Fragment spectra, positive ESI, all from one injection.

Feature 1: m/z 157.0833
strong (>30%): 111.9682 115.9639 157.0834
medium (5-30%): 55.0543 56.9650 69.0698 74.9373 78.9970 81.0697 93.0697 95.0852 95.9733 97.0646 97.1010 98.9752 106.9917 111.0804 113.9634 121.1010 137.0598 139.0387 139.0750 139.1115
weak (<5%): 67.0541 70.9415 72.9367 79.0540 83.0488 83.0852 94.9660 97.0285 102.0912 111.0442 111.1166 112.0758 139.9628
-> Ion formula probably C6H14NaO3+. This ion alone may not settle the call. Much of the strong signal is not assigned to this ion. RT 4.4 min.

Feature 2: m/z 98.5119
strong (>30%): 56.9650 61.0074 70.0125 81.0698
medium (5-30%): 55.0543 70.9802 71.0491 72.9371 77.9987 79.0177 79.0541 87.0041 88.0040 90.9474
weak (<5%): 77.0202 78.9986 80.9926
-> No confident match or formula. RT 4.3 min.

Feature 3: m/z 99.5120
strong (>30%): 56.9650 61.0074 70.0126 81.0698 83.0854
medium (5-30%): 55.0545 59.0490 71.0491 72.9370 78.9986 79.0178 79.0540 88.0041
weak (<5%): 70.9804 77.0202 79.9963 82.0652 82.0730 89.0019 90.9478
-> Not annotated. RT 4.3 min.

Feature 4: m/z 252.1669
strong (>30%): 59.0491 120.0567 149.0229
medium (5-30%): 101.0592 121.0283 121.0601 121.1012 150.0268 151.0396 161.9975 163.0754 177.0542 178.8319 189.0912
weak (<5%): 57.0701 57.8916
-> Fragments with one fitting formula: 59.0491 C3H7O+. RT 4.3 min.

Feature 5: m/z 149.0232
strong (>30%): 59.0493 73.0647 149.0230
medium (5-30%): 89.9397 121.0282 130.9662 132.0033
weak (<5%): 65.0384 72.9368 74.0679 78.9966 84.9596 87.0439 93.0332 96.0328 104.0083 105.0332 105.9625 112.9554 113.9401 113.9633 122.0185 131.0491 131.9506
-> Ion formula probably C8H5O3+. Possibly formed in the source. RT 4.3 min.

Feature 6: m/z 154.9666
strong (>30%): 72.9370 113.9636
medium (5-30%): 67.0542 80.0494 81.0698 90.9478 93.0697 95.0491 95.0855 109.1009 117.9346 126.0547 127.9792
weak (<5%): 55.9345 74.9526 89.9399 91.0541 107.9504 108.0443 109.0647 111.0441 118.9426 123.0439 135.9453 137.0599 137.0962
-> Likely inorganic or metal-containing ion. RT 4.3 min.

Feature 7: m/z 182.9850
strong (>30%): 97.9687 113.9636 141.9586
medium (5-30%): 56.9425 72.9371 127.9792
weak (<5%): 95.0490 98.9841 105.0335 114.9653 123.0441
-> Likely inorganic or metal-containing ion. RT 4.3 min.

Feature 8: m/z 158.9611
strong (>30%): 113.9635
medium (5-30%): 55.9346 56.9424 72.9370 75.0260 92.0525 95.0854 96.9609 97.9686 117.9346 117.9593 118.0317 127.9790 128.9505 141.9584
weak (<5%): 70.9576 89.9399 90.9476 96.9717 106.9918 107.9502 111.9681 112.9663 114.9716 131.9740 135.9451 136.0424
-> Likely inorganic or metal-containing ion. RT 4.4 min.

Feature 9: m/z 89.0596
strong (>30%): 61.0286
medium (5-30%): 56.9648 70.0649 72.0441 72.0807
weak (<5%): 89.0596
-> Mass differences fit C2H4 to 61.0286. Fragments with one fitting formula: 61.0286 C2H5O2+. RT 4.3 min.

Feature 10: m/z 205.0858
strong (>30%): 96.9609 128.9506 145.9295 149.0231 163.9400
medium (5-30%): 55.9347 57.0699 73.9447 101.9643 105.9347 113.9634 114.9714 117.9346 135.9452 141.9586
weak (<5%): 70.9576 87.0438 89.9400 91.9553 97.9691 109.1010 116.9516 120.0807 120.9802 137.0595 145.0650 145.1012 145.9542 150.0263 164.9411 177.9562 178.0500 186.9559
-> Ion formula probably C12H13O3+. Possibly formed in the source. Much of the strong signal is not assigned to this ion. RT 4.3 min.

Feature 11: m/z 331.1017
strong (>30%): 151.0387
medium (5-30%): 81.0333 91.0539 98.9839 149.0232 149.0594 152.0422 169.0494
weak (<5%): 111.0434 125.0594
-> Ion formula probably C14H19O9+. RT 4.3 min.
Peaks:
  m/z 169.0494 C8H9O4+
  m/z 151.0387 C8H7O3+
  m/z 149.0594 C9H9O2+
  m/z 149.0232 C8H5O3+
  m/z 91.0539 C7H7+
  m/z 81.0333 C5H5O+

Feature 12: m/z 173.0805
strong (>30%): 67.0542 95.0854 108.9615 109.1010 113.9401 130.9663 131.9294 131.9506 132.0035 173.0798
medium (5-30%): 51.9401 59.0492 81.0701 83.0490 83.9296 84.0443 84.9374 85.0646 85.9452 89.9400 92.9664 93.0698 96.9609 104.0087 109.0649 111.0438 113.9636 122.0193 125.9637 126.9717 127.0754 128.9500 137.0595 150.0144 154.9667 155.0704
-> Ion formula probably C8H13O4+. A better scan would help confirm this. Much of the strong signal is not assigned to this ion. RT 4.3 min.

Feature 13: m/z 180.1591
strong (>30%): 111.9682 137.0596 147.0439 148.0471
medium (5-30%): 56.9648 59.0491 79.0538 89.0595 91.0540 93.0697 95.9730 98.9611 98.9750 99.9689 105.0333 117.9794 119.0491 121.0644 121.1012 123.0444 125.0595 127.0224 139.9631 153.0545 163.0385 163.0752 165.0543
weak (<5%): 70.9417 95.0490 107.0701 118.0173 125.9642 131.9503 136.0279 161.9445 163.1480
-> Ion formula probably C8H22NO3+. This ion alone may not settle the call. Much of the strong signal is not assigned to this ion. RT 4.3 min.

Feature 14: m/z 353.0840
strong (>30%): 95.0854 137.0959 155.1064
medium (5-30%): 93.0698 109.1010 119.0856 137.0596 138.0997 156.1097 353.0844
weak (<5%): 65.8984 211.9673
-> Fragments with one fitting formula: 119.0856 C9H11+, 109.1010 C8H13+, 95.0854 C7H11+, 93.0698 C7H9+. Candidate ion formulas, none certain: C20H17O4S+, score 0.40; C14H18NaO9+, score 0.40; C16H17O9+, score 0.19. RT 4.3 min.

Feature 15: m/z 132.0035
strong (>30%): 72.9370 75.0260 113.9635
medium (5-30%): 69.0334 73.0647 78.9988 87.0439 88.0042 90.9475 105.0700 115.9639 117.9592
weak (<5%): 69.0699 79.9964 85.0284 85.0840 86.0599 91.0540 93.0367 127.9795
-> No annotation. RT 4.4 min.

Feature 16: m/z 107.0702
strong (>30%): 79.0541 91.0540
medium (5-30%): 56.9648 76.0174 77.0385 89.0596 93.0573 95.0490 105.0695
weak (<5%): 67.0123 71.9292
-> Ion formula C4H11O3+; adduct and structure open. Much of the strong signal is not assigned to this ion. RT 4.3 min.

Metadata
Listed for the study as a whole: Aspergillaceae sp., Meruliaceae sp.
Acquired on: Q Exactive Plus
Sample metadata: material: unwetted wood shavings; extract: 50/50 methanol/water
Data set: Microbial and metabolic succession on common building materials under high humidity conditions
Tags: metabolomics, built environment, wood
